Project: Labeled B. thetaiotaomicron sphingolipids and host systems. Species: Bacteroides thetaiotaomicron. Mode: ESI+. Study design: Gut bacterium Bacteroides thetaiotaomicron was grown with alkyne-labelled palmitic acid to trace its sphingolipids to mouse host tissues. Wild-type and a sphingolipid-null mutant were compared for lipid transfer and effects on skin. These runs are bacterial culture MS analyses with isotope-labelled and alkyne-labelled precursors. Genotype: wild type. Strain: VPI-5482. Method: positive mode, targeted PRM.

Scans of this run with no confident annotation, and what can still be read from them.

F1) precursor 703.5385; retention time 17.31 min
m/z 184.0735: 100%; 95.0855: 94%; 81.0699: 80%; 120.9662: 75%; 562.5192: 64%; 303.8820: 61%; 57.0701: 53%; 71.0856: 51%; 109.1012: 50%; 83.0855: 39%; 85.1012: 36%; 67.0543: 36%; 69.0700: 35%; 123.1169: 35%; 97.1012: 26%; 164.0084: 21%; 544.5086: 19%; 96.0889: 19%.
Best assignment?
Tentative composition C38H76N2O7P+. Estimated probability 0.59.
Peak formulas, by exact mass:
  m/z 57.0701 C4H9+
  m/z 67.0543 C5H7+
  m/z 69.0700 C5H9+
  m/z 71.0856 C5H11+
  m/z 81.0699 C6H9+
  m/z 83.0855 C6H11+
  m/z 85.1012 C6H13+
  m/z 95.0855 C7H11+
  m/z 97.1012 C7H13+
  m/z 109.1012 C8H13+
  m/z 123.1169 C9H15+
  m/z 184.0735 C5H15NO4P+
  m/z 544.5086 C36H66NO2+
  m/z 562.5192 C36H68NO3+

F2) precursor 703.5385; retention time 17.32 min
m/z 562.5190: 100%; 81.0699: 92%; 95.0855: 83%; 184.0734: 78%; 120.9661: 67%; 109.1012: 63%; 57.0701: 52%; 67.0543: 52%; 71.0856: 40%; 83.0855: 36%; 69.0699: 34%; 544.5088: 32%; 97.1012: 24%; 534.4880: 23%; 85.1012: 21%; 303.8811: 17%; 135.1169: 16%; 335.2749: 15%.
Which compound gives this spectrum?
Tentative composition C38H76N2O7P+. Estimated probability 0.59.
Peak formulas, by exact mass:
  m/z 57.0701 C4H9+
  m/z 67.0543 C5H7+
  m/z 69.0699 C5H9+
  m/z 71.0856 C5H11+
  m/z 81.0699 C6H9+
  m/z 83.0855 C6H11+
  m/z 85.1012 C6H13+
  m/z 95.0855 C7H11+
  m/z 97.1012 C7H13+
  m/z 109.1012 C8H13+
  m/z 135.1169 C10H15+
  m/z 184.0734 C5H15NO4P+
  m/z 534.4880 C34H64NO3+
  m/z 544.5088 C36H66NO2+
  m/z 562.5190 C36H68NO3+

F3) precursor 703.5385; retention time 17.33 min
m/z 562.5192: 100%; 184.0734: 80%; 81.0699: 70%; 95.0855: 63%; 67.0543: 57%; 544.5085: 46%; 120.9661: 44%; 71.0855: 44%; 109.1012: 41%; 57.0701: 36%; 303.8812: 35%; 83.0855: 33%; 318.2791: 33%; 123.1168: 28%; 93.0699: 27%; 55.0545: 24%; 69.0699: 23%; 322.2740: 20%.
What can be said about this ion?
Tentative composition C38H76N2O7P+. Estimated probability 0.59.
Peak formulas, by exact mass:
  m/z 55.0545 C4H7+
  m/z 57.0701 C4H9+
  m/z 67.0543 C5H7+
  m/z 69.0699 C5H9+
  m/z 71.0855 C5H11+
  m/z 81.0699 C6H9+
  m/z 83.0855 C6H11+
  m/z 93.0699 C7H9+
  m/z 95.0855 C7H11+
  m/z 109.1012 C8H13+
  m/z 123.1168 C9H15+
  m/z 184.0734 C5H15NO4P+
  m/z 318.2791 C21H36NO+
  m/z 322.2740 C20H36NO2+
  m/z 544.5085 C36H66NO2+
  m/z 562.5192 C36H68NO3+
